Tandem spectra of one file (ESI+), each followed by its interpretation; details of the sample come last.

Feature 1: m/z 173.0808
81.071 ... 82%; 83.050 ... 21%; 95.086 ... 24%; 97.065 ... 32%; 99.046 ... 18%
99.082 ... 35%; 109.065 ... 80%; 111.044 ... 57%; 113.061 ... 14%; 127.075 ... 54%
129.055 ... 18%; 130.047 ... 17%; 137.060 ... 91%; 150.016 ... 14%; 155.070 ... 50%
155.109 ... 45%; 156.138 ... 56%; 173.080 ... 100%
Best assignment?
Likely formula C8H12O4 ([M+H]+, ion C8H13O4+). Retention time: 1.4 min.
Annotated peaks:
- m/z 173.080 C8H13O4+ (precursor)
- m/z 155.070 C8H11O3+ loss of H2O
- m/z 137.060 C8H9O2+ loss of 2 H2O
- m/z 129.055 C6H9O3+ loss of C2H4O
- m/z 127.075 C7H11O2+ loss of CH2O2
- m/z 111.044 C6H7O2+ loss of C2H6O2
- m/z 109.065 C7H9O+ loss of CH2O2 + H2O
- m/z 97.065 C6H9O+ loss of C2H4O3
- m/z 95.086 C7H11+ loss of CH2O4
- m/z 83.050 C5H7O+ loss of C3H6O3
- m/z 81.071 C6H9+ loss of C2H4O4

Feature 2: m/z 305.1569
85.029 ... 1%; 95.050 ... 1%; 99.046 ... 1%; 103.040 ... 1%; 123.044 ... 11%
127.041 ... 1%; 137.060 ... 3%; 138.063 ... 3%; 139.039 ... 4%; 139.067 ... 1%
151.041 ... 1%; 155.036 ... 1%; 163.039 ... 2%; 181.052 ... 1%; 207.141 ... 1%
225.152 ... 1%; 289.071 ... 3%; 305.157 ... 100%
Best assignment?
[M+Na]+ of C12H26O7, probably Hexaethylene glycol, OCCOCCOCCOCCOCCOCCO. This ion alone may not settle the call. Retention time: 1.6 min.
Annotated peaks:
- m/z 305.157 C12H26NaO7+ (precursor)
- m/z 139.039 C7H7O3+ loss of C5H19NaO4
- m/z 137.060 C8H9O2+ loss of C4H17NaO5
- m/z 123.044 C7H7O2+ loss of C5H19NaO5
- m/z 85.029 C4H5O2+

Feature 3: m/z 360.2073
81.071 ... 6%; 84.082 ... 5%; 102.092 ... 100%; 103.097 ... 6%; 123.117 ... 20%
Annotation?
By mass alone: 123.117 C9H15+, 102.092 C5H12NO+. Ranked ion formulas (unconfirmed): C23H26N3O+ (40% of fragment height). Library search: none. Retention time: 1.4 min.

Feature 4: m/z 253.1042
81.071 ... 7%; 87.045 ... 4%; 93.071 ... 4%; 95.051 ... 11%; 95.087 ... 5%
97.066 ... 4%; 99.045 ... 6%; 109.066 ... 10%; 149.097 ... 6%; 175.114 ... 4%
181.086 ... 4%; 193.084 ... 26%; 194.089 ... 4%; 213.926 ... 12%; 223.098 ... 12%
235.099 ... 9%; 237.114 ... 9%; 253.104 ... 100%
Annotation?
Likely formula C11H18O5 ([M+Na]+, ion C11H18NaO5+). Retention time: 1.3 min.

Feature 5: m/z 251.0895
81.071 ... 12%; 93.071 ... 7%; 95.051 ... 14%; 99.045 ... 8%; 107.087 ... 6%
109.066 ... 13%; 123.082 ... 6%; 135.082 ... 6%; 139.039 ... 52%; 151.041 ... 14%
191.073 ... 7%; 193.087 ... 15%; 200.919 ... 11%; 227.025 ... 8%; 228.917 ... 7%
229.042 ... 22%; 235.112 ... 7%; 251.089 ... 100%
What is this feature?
Tentative composition C11H16NaO5+. This ion alone may not settle the call. Retention time: 1.2 min.

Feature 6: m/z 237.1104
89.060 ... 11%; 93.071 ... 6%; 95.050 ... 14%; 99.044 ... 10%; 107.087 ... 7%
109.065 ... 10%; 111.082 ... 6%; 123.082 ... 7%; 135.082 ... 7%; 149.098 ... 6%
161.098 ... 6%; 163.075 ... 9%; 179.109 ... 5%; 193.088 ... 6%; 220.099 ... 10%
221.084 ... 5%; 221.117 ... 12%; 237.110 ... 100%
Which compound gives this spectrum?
Tentative composition C11H18NaO4+. This spectrum alone may not be enough to confirm it. Retention time: 1.6 min.

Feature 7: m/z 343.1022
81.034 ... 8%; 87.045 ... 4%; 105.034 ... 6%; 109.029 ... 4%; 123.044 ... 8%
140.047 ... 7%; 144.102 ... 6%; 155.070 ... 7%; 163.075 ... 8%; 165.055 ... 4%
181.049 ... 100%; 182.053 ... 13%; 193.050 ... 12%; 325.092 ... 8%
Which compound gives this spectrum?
Tentatively COc1cc(C(=O)OCC2OC(O)C(O)C(O)C2O)cc(OC)c1O or a related isomer (C15H20O10, [M+H-H2O]+). Retention time: 1.5 min.
Annotated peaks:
- m/z 325.092 C15H17O8+ loss of H2O
- m/z 193.050 C10H9O4+ loss of C5H10O5
- m/z 181.049 C9H9O4+ loss of C6H10O5
- m/z 165.055 C9H9O3+ loss of C6H10O6
- m/z 163.075 C10H11O2+ loss of C5H8O7
- m/z 155.070 C8H11O3+ loss of C7H8O6
- m/z 123.044 C7H7O2+
- m/z 109.029 C6H5O2+
- m/z 105.034 C7H5O+
- m/z 81.034 C5H5O+
Chance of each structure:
- COc1cc(C(=O)OCC2OC(O)C(O)C(O)C2O)cc(OC)c1O as [M+H-H2O]+, p=0.54
- Benzoic acid + 1O, 2MeO, O-Hex, COc1cc(C(=O)OC2OC(CO)C(O)C(O)C2O)cc(OC)c1O as [M+H-H2O]+, p=0.09
- COc1cc2cc(OC)c1OC1OC(COC2=O)C(O)C(O)C1O as [M+H]+, p=0.03
- something else, p=0.34

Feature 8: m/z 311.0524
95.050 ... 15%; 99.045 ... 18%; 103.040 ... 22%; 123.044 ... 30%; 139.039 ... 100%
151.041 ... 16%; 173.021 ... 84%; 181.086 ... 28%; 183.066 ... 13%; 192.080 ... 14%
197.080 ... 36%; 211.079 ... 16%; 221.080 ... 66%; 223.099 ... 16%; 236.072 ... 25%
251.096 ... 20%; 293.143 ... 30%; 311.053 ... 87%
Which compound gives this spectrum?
Ion formula C15H12NaO6+; adduct and structure open. This ion alone may not settle the call. Retention time: 1.7 min.

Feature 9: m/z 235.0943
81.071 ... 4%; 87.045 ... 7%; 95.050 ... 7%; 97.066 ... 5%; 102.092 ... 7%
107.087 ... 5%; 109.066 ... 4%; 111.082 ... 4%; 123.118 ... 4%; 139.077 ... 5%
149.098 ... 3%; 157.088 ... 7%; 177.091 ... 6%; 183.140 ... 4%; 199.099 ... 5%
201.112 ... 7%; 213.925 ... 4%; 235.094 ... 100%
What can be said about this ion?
By mass alone: 102.092 C5H12NO+, 95.050 C6H7O+, 87.045 C4H7O2+. Formula: undetermined. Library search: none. Retention time: 1.7 min.

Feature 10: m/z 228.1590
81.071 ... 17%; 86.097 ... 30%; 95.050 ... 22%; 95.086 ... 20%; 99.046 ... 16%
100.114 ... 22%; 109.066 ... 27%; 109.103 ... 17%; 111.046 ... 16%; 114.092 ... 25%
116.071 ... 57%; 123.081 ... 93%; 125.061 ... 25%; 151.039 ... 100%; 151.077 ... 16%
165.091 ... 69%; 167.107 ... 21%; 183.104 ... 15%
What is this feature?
Ion formula C12H22NO3+; adduct and structure open. This scan alone may not settle the call. Retention time: 1.2 min.

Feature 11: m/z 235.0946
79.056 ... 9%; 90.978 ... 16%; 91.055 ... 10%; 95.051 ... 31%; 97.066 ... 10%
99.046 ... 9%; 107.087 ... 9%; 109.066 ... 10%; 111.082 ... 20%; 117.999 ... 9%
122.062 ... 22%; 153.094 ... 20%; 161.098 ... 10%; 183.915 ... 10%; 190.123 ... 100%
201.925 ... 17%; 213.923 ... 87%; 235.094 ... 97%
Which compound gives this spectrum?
Tentative composition C11H16NaO4+. This ion alone may not settle the call. Some main peaks are unassigned, so the spectrum may be mixed. Retention time: 1.4 min.

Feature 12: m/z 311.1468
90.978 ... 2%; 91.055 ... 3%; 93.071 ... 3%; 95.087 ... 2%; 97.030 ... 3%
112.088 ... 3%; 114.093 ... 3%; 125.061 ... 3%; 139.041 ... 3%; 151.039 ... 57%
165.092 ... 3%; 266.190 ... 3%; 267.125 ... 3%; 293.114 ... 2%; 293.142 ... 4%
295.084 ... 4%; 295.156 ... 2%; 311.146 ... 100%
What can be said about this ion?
Tentative composition C14H24NaO6+. This spectrum alone may not be enough to confirm it. Retention time: 1.3 min.
Annotated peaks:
- m/z 311.146 C14H24NaO6+ (precursor)
- m/z 165.092 C10H13O2+ loss of C4H11NaO4
- m/z 151.039 C8H7O3+ loss of C6H17NaO3
- m/z 125.061 C7H9O2+ loss of C7H15NaO4

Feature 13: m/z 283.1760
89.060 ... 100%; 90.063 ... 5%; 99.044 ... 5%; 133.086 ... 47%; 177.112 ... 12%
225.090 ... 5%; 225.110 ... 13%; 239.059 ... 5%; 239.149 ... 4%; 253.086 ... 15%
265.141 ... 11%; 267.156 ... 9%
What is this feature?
[M+H]+ of C12H26O7, probably Hexaethylene glycol, OCCOCCOCCOCCOCCOCCO. Retention time: 1.6 min.
Annotated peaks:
- m/z 239.149 C10H23O6+ loss of C2H4O
- m/z 177.112 C8H17O4+ (*CCOCCOCCOCCO)
- m/z 99.044 C5H7O2+ loss of C7H20O5
- m/z 89.060 C4H9O2+ (*CCOCCO)
Chance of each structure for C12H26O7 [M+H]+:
- Hexaethylene glycol, OCCOCCOCCOCCOCCOCCO, p=0.85
- something else, p=0.15

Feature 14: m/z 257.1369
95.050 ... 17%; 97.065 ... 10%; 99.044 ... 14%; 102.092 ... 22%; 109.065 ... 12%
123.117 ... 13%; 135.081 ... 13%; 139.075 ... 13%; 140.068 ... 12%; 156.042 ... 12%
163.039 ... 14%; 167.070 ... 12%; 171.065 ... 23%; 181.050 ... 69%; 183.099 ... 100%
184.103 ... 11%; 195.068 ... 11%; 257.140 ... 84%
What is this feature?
By mass alone: 123.117 C9H15+, 109.065 C7H9O+, 102.092 C5H12NO+, 99.044 C5H7O2+, 95.050 C6H7O+. Formula: undetermined. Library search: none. Retention time: 1.6 min.

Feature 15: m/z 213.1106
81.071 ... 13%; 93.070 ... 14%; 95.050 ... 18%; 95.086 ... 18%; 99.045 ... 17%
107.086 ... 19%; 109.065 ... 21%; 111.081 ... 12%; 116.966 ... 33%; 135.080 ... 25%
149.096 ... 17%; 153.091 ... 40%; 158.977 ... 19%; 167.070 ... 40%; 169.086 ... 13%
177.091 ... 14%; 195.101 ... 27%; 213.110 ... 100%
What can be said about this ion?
Tentative composition C9H18NaO4+. This spectrum alone may not be enough to confirm it. Retention time: 1.6 min.

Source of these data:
Source given for the study: Homo sapiens
Mass spectrometer: Q Exactive
Study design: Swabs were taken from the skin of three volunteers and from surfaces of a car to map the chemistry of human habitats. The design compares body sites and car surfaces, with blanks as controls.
Preparation in this study: Swabs extracted in solvent and analysed by LC-MS/MS on a Q Exactive.
Run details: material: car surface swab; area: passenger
Title: MS Group 3 through 3
